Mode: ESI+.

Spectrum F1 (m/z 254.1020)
strong (>30%): 204.0654 [C11H10NO3+ (loss of CH6O2)] 240.0863 [C11H14NO5+ (loss of CH2)]
medium (5-30%): 176.0704 [C10H10NO2+ (loss of C2H6O3)] 180.0654 [C9H10NO3+ (loss of C3H6O2)] 222.0759 [C11H12NO4+ (loss of CH4O)] 254.1021 [precursor]
weak (<5%): 150.0548 [C8H8NO2+] 194.0811 [C10H12NO3+ (loss of C2H4O2)]
Result: Likely formula C12H15NO5 ([M+H]+, ion C12H16NO5+). Confidence 0.82. Retention 167 s.

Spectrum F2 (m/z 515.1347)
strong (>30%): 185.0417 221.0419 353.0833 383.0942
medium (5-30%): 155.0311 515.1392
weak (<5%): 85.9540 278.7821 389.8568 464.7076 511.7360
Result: Losses from the precursor: C5H8O4 to 383.0942, C6H10O5 to 353.0833. Retention 155 s.

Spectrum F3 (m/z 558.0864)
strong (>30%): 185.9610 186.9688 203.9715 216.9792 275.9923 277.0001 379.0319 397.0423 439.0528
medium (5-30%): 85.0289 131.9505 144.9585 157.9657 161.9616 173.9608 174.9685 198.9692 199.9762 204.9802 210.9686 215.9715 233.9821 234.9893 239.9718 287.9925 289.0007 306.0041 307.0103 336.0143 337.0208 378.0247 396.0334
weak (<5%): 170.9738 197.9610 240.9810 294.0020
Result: Losses from the precursor: C6H10O5 to 396.0334, C12H20O10 to 233.9821. Small ions: 85.0289 C4H5O2+. Retention 40 s.

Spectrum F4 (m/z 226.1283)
strong (>30%): 85.0289 [C4H5O2+] 97.0288 [C5H5O2+] 127.0390 [C6H7O3+ (loss of C2H13NO3)] 145.0493 [C6H9O4+ (loss of C2H11NO2)]
medium (5-30%): 91.0394 [C3H7O3+] 109.0288 [C6H5O2+] 113.9638 122.9755 140.9858 158.9965 163.0603 [C6H11O5+ (loss of C2H9NO)] 177.0067 202.9862
weak (<5%): 84.9602 99.0444 [C5H7O2+] 174.9928
Result: [M+NH4]+ of C8H16O6; a weak lead is Eleutheroside C, CCOC1OC(CO)C(O)C(O)C1O or something close to it. Confidence 0.50. Retention 49 s.
Chance of each structure for C8H16O6 [M+NH4]+: Eleutheroside C, CCOC1OC(CO)C(O)C(O)C1O (0.50); other (0.50)

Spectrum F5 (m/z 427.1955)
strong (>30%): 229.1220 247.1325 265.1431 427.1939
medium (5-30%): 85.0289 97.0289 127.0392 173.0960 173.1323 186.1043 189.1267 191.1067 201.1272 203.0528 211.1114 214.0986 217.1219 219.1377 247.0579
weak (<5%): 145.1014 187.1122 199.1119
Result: Losses from the precursor: C6H10O5 to 265.1431, C6H12O6 to 247.1325. Tentative formulas, best first: C21H31O9+ (score 0.84, explains 89%). If right, neutral C21H30O9, [M+H]+. Assuming C21H31O9+: fragment formulas: 265.1431 C15H21O4+, 247.1325 C15H19O3+, 229.1220 C15H17O2+, 219.1377 C14H19O2+, 217.1219 C14H17O2+, 211.1114 C15H15O+, 201.1272 C14H17O+, 199.1119 C14H15O+, 191.1067 C12H15O2+, 189.1267 C13H17O+, 187.1122 C13H15O+, 173.1323 C13H17+, 173.0960 C12H13O+, 145.1014 C11H13+, 127.0392 C6H7O3+, 97.0289 C5H5O2+, 85.0289 C4H5O2+. Retention 180 s.

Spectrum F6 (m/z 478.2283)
strong (>30%): 203.1064 [C13H15O2+] 205.1221 [C13H17O2+] 217.1221 [C14H17O2+] 245.1168 [C15H17O3+] 263.1274
medium (5-30%): 85.0290 [C4H5O2+] 175.1116 [C12H15O+] 177.1273 [C12H17O+] 187.1115 [C13H15O+] 199.1121 [C14H15O+] 223.1327 [C13H19O3+] 235.1327 [C14H19O3+] 281.1379 [C15H21O5+] 425.1795
weak (<5%): 227.1073 [C15H15O2+]
Result: Likely formula C21H32O11 ([M+NH4]+, ion C21H36NO11+). Confidence 0.94. Retention 152 s.

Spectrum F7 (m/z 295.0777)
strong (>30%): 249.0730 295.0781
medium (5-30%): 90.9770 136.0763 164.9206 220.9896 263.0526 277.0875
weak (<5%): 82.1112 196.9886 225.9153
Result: Losses from the precursor: CH4O to 263.0526, CH2O2 to 249.0730. Retention 143 s.

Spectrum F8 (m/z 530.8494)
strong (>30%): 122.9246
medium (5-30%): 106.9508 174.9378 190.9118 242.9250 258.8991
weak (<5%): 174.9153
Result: Likely inorganic or metal-containing ion. Confidence 0.80. Retention 33 s.

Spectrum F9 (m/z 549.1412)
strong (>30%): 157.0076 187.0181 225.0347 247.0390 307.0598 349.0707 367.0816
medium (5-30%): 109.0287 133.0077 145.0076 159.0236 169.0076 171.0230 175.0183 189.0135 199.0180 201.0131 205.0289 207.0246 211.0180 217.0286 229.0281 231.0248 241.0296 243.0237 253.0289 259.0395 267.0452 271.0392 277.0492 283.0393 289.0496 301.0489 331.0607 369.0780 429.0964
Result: Losses from the precursor: C6H12O6 to 369.0780. Small ions: 109.0287 C6H5O2+. Retention 42 s.

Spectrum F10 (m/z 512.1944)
strong (>30%): 199.1116 [C14H15O+] 229.1221 [C15H17O2+]
medium (5-30%): 122.0271 [C3H8NO2S+] 350.1415 [C18H24NO4S+]
weak (<5%): 211.1116 [C15H15O+]
Result: Tentative composition C24H34NO9S+. Confidence 0.61. Retention 196 s.

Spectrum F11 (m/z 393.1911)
strong (>30%): 249.1482 [C15H21O3+]
medium (5-30%): 85.0289 [C4H5O2+] 97.0288 [C5H5O2+] 127.0390 [C6H7O3+] 213.1272 [C15H17O+] 231.1377 [C15H19O2+]
Result: Tentative composition C21H29O7+. Confidence 0.66. Retention 175 s.
Chance of each structure for C21H30O8 [M+H-H2O]+: Pteroside D, Cc1cc2c(c(C)c1CCOC1OC(CO)C(O)C(O)C1O)C(=O)C(C)(C)C2O (0.06); Pteroside A, Cc1cc2c(c(C)c1CCOC1OC(CO)C(O)C(O)C1O)C(=O)C(C)(CO)C2 (0.04); Onitin 2'-O-glucoside, Cc1c(O)c2c(c(C)c1CCOC1OC(CO)C(O)C(O)C1O)C(=O)C(C)(C)C2 (0.03); other (0.87)

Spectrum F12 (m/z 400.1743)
strong (>30%): 277.1304 [C15H19NO4+•] 400.1750 [precursor]
medium (5-30%): 149.0597 [C9H9O2+] 175.0992 [C11H13NO+•] 177.0546 [C10H9O3+] 191.0702 [C11H11O3+] 191.0937 [C11H13NO2+•] 192.1016 [C11H14NO2+] 204.1018 [C12H14NO2+] 218.1171 [C13H16NO2+] 234.1120 [C13H16NO3+] 259.1201 [C15H17NO3+•] 262.1064 306.1482 322.1427 324.1579 350.1381 [C21H20NO4+ (loss of CH6O2)] 356.1851 [C21H26NO4+ (loss of CO2)] 368.1487 [C21H22NO5+ (loss of CH4O)]
weak (<5%): 176.1071 [C11H14NO+] 178.0862 [C10H12NO2+] 193.1095 228.1018 [C14H14NO2+] 260.1281 [C15H18NO3+] 278.1534 [C19H20NO+] 296.1649 [C19H22NO2+] 318.0533 333.1371 382.1639
Result: Tentative composition C22H26NO6+. Confidence 0.87. Retention 176 s.

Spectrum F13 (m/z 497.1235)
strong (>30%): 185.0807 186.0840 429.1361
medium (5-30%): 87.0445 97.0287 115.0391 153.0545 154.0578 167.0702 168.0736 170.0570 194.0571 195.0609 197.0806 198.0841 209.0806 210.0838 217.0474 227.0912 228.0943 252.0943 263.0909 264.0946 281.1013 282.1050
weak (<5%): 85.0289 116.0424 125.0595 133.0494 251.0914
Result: Small ions: 153.0545 C8H9O3+, 115.0391 C5H7O3+, 97.0287 C5H5O2+, 87.0445 C4H7O2+. Retention 171 s.

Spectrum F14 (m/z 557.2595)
strong (>30%): 189.1272 [C13H17O+] 249.1482 [C15H21O3+]
medium (5-30%): 85.0290 [C4H5O2+] 119.0860 [C9H11+] 145.1014 [C11H13+] 157.1015 [C12H13+] 159.1166 [C12H15+] 161.0964 [C11H13O+] 171.1172 [C13H15+] 173.0961 [C12H13O+] 173.1327 [C13H17+] 174.1041 [C12H14O+•] 175.1116 [C12H15O+] 177.1273 [C12H17O+] 187.1121 [C13H15O+] 201.1269 [C14H17O+] 203.1429 [C14H19O+] 213.1274 [C15H17O+] 215.1426 [C15H19O+] 219.1381 [C14H19O2+] 231.1375 [C15H19O2+] 233.1540 [C15H21O2+] 411.2013 [C21H31O8+]
weak (<5%): 161.1325 [C12H17+] 198.1042 557.2617 [precursor]
Result: Tentative composition C27H41O12+. Confidence 0.59. Retention 192 s.

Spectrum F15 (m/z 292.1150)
strong (>30%): 199.0362 231.0623 [C11H12NaO4+ (loss of C2H7NO)] 292.1152 [precursor]
medium (5-30%): 84.0426 [C2H7NNaO+] 151.0390 [C8H7O3+] 203.0672 [C10H12NaO3+ (loss of C3H7NO2)] 213.0520
Result: Tentative composition C13H19NNaO5+. Confidence 0.66. Retention 158 s.

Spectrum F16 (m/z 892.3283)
strong (>30%): 177.0545 [C10H9O3+] 191.0701 [C11H11O3+]
medium (5-30%): 85.0289 [C4H5O2+] 127.0391 [C6H7O3+] 145.0493 [C6H9O4+] 149.0596 [C9H9O2+] 159.0439 [C10H7O2+] 163.0601 [C6H11O5+] 209.0807 [C11H13O4+]
weak (<5%): 97.0289 [C5H5O2+] 195.0650 [C10H11O4+]
Result: Likely formula C35H54O25 ([M+NH4]+, ion C35H58NO25+). Confidence 0.73. Retention 179 s.

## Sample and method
Source: Stachytarpheta cayennensis
MS platform: Q Exactive
Method: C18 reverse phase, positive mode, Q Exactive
Latitude and longitude as deposited: 21.59 N, 157.96 W
Extract: methanol-water (4:1)
Material: plant
Data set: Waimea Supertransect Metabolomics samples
